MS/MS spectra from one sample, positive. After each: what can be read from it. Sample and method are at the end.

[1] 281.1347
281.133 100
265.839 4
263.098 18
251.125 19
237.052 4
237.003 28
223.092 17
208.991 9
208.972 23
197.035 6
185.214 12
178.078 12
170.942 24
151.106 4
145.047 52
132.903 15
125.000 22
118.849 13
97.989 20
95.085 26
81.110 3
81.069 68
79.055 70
Mass differences fit CH2O to 251.125. No confident formula. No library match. RT = 10.6 min

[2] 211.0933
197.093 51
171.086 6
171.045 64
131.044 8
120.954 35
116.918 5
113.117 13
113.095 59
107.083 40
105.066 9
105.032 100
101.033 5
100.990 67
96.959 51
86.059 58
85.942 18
Mass differences fit H3PO4 to 113.117. No confident formula. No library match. RT = 10.6 min

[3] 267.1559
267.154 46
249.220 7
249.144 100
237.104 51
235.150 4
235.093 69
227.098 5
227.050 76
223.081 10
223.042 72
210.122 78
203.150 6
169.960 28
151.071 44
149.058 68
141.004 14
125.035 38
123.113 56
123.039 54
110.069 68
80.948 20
Ion formula probably C13H24NaO4+. A better scan would help confirm this. RT = 11.0 min

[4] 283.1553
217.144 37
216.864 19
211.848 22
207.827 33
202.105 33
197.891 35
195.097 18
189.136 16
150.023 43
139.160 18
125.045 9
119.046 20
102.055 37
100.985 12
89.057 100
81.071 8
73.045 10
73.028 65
No confident formula. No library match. RT = 10.7 min

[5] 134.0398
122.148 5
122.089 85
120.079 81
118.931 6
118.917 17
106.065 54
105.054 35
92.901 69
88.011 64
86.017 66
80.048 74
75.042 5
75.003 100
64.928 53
No confident formula. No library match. RT = 11.0 min

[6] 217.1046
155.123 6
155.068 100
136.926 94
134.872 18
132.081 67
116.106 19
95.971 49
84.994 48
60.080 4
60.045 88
No confident formula. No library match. RT = 10.7 min

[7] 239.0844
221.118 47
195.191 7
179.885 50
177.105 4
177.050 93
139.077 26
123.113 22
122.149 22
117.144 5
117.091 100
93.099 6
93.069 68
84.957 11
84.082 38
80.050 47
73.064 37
No confident formula. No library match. RT = 10.4 min

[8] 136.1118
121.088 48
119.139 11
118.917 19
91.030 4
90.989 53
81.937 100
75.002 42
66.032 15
Ion formula probably C9H14N+. Much of the strong signal is not assigned to this ion. RT = 11.3 min

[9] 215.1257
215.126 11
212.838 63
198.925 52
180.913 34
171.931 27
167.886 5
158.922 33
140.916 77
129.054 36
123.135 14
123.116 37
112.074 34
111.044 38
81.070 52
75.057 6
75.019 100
No confident formula. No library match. RT = 10.8 min

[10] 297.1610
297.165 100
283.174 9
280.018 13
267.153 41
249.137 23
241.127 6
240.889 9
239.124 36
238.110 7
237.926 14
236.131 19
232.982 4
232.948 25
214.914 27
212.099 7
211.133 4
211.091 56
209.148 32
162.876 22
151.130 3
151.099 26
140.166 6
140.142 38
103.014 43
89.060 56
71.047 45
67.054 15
No confident formula. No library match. RT = 11.3 min

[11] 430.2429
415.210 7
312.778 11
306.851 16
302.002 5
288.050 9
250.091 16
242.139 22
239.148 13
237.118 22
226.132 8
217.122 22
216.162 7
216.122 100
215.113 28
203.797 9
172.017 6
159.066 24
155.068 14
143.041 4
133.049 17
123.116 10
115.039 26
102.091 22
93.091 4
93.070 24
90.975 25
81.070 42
Main product ions: 216.122 C10H18NO4+, 81.070 C6H9+. Ion formula probably C21H36NO8+. Estimated probability 0.57. RT = 11.4 min

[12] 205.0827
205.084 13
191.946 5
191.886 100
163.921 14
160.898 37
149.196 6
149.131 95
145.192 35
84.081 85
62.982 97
No confident formula. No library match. RT = 10.9 min

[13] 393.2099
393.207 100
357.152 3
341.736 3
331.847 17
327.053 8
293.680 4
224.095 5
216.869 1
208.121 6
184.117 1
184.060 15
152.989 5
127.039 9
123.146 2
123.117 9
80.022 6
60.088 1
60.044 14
No confident formula. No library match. RT = 10.9 min

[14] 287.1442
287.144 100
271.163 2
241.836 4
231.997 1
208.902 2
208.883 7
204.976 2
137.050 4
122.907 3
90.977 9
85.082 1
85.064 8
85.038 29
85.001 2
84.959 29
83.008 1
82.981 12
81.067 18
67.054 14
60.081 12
No confident formula. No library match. RT = 10.4 min

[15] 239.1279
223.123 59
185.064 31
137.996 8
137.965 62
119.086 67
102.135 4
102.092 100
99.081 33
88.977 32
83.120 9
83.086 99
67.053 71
No confident formula. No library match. RT = 11.3 min

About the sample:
Organism: Homo sapiens
MS platform: 6540 Q-TOF LC/MS
Time: 16 h
Treatment: IL-12/IL-18 cytokines
Material: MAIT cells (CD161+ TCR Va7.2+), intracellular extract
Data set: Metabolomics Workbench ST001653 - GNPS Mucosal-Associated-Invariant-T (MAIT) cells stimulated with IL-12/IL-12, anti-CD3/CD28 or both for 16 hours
